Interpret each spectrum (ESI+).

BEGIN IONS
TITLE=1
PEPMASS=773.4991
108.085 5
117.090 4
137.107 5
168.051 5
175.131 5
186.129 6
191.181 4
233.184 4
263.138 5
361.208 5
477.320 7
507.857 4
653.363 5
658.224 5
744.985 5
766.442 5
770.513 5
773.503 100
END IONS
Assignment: Ion formula probably C48H69O8+. This spectrum alone may not be enough to confirm it. RT 8.0 min.

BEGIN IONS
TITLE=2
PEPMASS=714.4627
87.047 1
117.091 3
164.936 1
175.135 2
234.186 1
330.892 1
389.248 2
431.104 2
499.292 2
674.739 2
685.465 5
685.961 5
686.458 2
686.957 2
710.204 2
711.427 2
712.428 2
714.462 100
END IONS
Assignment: Small ions: 117.091 C6H13O2+. No formula scored well. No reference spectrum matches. RT 8.3 min.

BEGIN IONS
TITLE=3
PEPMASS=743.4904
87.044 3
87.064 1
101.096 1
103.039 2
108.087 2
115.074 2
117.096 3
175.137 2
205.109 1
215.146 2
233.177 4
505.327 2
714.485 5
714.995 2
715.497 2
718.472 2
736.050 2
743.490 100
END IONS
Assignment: Precursor loses CO to 715.497. Small ions: 103.039 C4H7O3+, 101.096 C6H13O+, 87.044 C4H7O2+. No formula scored well. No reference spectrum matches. RT 8.5 min.

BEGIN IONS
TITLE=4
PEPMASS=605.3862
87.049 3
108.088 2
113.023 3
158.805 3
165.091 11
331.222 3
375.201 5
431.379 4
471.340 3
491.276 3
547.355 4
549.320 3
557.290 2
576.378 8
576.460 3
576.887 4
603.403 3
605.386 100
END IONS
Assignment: Small ions: 113.023 C5H5O3+. No formula scored well. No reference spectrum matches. RT 7.8 min.

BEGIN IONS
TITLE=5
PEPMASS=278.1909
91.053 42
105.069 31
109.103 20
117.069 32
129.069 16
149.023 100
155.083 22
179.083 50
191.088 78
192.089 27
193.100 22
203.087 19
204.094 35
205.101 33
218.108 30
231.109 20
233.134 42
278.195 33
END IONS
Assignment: Ion formula C20H24N+; adduct and structure open. Much of the strong signal is not assigned to this ion. RT 7.9 min.

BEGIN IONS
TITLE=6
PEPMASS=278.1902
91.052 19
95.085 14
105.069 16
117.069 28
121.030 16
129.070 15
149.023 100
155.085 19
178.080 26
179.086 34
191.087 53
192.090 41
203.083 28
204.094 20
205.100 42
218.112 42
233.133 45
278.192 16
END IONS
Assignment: Ion formula C20H24N+; adduct and structure open. A better scan would help confirm this. Much of the strong signal is not assigned to this ion. RT 7.3 min.

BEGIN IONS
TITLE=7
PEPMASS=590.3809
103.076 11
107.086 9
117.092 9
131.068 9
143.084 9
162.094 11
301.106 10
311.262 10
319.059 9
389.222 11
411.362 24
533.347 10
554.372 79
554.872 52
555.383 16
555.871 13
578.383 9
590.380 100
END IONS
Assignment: Small ions: 107.086 C8H11+, 103.076 C5H11O2+. No formula scored well. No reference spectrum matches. RT 7.9 min.

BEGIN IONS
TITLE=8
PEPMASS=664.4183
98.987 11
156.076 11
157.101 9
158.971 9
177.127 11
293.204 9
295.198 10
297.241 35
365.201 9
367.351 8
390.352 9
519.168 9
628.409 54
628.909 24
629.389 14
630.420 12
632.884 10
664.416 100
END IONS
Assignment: Small ions: 157.101 C12H13+, 156.076 C6H10N3O2+. No formula scored well. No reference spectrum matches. RT 7.4 min.

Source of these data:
Species: Mus musculus
MS platform: maXis
Treatment stage: Post-treatment
Method: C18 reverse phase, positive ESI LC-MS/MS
Treatment: 2FL in drinking water
Time: day after treatment: d16
Material: feces
Tags: Metabolomics
